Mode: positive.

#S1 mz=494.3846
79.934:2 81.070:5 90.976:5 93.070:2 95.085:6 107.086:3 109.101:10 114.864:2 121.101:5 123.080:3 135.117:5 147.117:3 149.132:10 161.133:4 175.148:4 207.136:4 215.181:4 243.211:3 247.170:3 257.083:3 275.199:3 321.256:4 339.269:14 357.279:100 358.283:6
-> Ion C29H52NO5+, likely [M+NH4]+ of C29H48O5; structure open. Much of the strong signal is not assigned to this ion. Elutes at 449 s.

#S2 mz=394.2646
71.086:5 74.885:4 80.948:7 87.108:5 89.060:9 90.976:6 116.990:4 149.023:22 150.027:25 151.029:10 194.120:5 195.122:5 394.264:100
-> Small ions: 89.060 C4H9O2+, 71.086 C5H11+. No formula scored well. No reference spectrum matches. Elutes at 449 s.

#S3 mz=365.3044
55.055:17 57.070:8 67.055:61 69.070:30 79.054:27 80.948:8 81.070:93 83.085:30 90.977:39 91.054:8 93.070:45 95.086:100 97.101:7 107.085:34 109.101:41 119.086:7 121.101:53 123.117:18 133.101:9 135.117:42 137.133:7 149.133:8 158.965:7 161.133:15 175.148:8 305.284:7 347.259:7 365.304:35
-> A weak lead: MG 20:2, C23H42O4, [M+H-H2O]+. Estimated probability 0.68. Elutes at 452 s.
Peak assignments: 55.055 C4H7+; 57.070 C4H9+; 67.055 C5H7+; 69.070 C5H9+; 79.054 C6H7+; 81.070 C6H9+; 83.085 C6H11+; 91.054 C7H7+; 93.070 C7H9+; 95.086 C7H11+; 97.101 C7H13+; 107.085 C8H11+; 109.101 C8H13+; 119.086 C9H11+; 121.101 C9H13+; 123.117 C9H15+; 133.101 C10H13+; 135.117 C10H15+; 137.133 C10H17+; 149.133 C11H17+; 161.133 C12H17+; 175.148 C13H19+ (C10H22O3 lost); 305.284 C21H37O+ (C2H4O2 lost); 365.304 precursor

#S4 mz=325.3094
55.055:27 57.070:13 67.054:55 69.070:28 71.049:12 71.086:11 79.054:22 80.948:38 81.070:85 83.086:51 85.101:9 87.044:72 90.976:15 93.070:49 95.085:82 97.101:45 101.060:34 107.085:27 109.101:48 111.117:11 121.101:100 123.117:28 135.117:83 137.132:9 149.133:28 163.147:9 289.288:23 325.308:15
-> A weak lead: FA 21:1, C21H40O2, [M+H]+. Estimated probability 0.68. Elutes at 453 s.
Peak assignments: 55.055 C4H7+; 57.070 C4H9+; 67.054 C5H7+; 69.070 C5H9+; 71.049 C4H7O+; 71.086 C5H11+; 79.054 C6H7+; 81.070 C6H9+; 83.086 C6H11+; 85.101 C6H13+; 87.044 C4H7O2+; 93.070 C7H9+; 95.085 C7H11+; 97.101 C7H13+; 101.060 C5H9O2+; 107.085 C8H11+; 109.101 C8H13+; 111.117 C8H15+; 121.101 C9H13+; 123.117 C9H15+; 135.117 C10H15+ (C11H26O2 lost); 137.132 C10H17+ (C11H24O2 lost); 149.133 C11H17+ (C10H24O2 lost); 163.147 C12H19+ (C9H22O2 lost); 289.288 C21H37+ (2 H2O lost); 325.308 precursor

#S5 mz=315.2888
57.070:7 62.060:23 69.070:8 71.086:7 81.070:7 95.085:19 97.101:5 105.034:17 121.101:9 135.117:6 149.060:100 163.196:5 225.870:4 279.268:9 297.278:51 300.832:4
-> Ion C19H39O3+, likely [M+H]+ of C19H38O3; structure open. Elutes at 453 s.

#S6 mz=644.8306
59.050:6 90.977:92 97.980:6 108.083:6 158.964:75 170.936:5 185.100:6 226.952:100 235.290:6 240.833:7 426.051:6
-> Likely inorganic or metal-containing ion. Estimated probability 0.80. Elutes at 455 s.

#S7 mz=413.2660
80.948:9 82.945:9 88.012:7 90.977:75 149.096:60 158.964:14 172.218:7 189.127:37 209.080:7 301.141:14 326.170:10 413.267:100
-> Ion formula C24H38NaO4+; adduct and structure open. A better scan would help confirm this. Elutes at 460 s.

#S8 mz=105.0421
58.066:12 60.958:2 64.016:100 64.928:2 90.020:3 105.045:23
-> Ion formula probably C4H6N2Na+. A better scan would help confirm this. Estimated probability 0.78. Elutes at 466 s.
Peak assignments: 64.016 C2H3NNa+ (C2H3N lost)

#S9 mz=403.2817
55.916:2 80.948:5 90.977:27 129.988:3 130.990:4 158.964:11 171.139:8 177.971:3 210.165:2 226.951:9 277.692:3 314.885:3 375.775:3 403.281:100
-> Ion formula probably C23H40NaO4+. Another ion of the same compound would help confirm this. Elutes at 468 s.

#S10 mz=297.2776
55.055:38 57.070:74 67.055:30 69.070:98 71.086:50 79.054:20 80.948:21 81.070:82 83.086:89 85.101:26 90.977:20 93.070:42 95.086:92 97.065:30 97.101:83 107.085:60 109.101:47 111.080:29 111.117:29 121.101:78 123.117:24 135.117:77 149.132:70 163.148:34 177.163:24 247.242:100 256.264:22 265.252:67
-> A weak lead: FA 18:1 methyl ester, C19H36O2, [M+H]+. Estimated probability 0.65. Elutes at 468 s.
Peak assignments: 55.055 C4H7+; 57.070 C4H9+; 67.055 C5H7+; 69.070 C5H9+; 71.086 C5H11+; 79.054 C6H7+; 81.070 C6H9+; 83.086 C6H11+; 85.101 C6H13+; 93.070 C7H9+; 95.086 C7H11+; 97.065 C6H9O+; 97.101 C7H13+; 107.085 C8H11+ (C11H26O2 lost); 109.101 C8H13+ (C11H24O2 lost); 111.080 C7H11O+ (C12H26O lost); 111.117 C8H15+ (C11H22O2 lost); 121.101 C9H13+ (C10H24O2 lost); 123.117 C9H15+ (C10H22O2 lost); 135.117 C10H15+ (C9H22O2 lost); 149.132 C11H17+ (C8H20O2 lost); 163.148 C12H19+ (C7H18O2 lost); 247.242 C18H31+ (CH6O2 lost); 265.252 C18H33O+ (CH4O lost)

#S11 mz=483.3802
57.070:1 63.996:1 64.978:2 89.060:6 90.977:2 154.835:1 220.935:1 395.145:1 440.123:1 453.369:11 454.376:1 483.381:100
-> Losses from the precursor: CH2O to 453.369. Small ions: 89.060 C4H9O2+, 57.070 C4H9+. No formula scored well. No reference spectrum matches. Elutes at 470 s.

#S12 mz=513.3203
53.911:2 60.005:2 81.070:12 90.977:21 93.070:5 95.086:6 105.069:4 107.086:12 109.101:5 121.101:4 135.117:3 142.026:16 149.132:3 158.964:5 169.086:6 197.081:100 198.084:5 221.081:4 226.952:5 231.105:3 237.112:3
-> Ion formula probably C31H45O6+. Another ion of the same compound would help confirm this. Estimated probability 0.58. Elutes at 472 s.
Peak assignments: 81.070 C6H9+; 93.070 C7H9+; 95.086 C7H11+; 107.086 C8H11+; 109.101 C8H13+; 121.101 C9H13+; 142.026 C6H6O4+•; 169.086 C9H13O3+; 197.081 C10H13O4+

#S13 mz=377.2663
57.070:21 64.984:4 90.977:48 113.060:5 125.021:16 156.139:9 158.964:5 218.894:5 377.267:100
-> Ion formula probably C21H38NaO4+. A better scan would help confirm this. Elutes at 475 s.

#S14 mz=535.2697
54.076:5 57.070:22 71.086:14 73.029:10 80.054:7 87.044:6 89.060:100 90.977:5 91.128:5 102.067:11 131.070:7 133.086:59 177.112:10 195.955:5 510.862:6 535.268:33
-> Small ions: 89.060 C4H9O2+, 87.044 C4H7O2+, 73.029 C3H5O2+, 71.086 C5H11+, 57.070 C4H9+. Candidate ion formulas, none certain: C32H39O7+ 0.28. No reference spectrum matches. Elutes at 486 s.

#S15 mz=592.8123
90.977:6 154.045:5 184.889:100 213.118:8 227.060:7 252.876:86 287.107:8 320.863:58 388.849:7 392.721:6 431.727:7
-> Likely inorganic or metal-containing ion. Estimated probability 0.80. Elutes at 495 s.

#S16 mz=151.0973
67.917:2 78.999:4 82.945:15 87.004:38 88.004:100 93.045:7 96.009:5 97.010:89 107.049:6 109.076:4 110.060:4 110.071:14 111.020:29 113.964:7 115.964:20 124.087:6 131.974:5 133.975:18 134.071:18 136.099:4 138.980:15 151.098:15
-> Ion formula probably C6H15O4+. The call may need more than this one scan. Much of the strong signal is not assigned to this ion. Elutes at 534 s.

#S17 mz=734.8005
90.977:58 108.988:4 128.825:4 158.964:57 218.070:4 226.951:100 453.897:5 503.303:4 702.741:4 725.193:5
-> Reads as salt cluster ion (C8H4O10Cl2F12Na6K+). Estimated probability 0.60. Elutes at 538 s.

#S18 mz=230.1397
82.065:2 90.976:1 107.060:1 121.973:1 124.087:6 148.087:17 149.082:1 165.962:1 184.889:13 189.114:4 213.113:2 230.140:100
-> Ion formula probably C12H16N5+. The call may need more than this one scan. Estimated probability 0.83. Elutes at 541 s.
Peak assignments: 82.065 C5H8N+ (C7H8N4 lost); 107.060 C6H7N2+ (C6H9N3 lost); 124.087 C6H10N3+ (C6H6N2 lost); 148.087 C8H10N3+ (C4H6N2 lost); 149.082 C7H9N4+ (C5H7N lost); 189.114 C10H13N4+ (C2H3N lost); 213.113 C12H13N4+ (NH3 lost); 230.140 precursor
Structure candidates for C12H15N5 [M+H]+, most likely first: Cc1cc(C)nc(Nc2nc(C)cc(C)n2)n1 0.35; Cc1cc(Nc2cc(C)nc(C)n2)nc(C)n1 0.04; Cc1cc(Nc2nc(C)cc(C)n2)nc(C)n1 (in silico) 0.04; none of these 0.57

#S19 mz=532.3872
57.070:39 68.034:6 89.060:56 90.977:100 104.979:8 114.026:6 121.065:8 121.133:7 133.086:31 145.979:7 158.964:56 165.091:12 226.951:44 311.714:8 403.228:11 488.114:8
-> Ion formula probably C28H54NO8+. A better scan would help confirm this. Much of the strong signal is not assigned to this ion. Elutes at 546 s.

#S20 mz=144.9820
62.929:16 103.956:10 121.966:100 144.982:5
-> Likely inorganic or metal-containing ion. Estimated probability 0.80. Elutes at 556 s.

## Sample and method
Species: Homo sapiens
Instrument: Q Exactive
Sample: method: C18 RP UHPLC positive, Q Exactive; treatment: stored dry (no buffer); material: stool
Data set: Neurogerm Core buffer-stored samples.
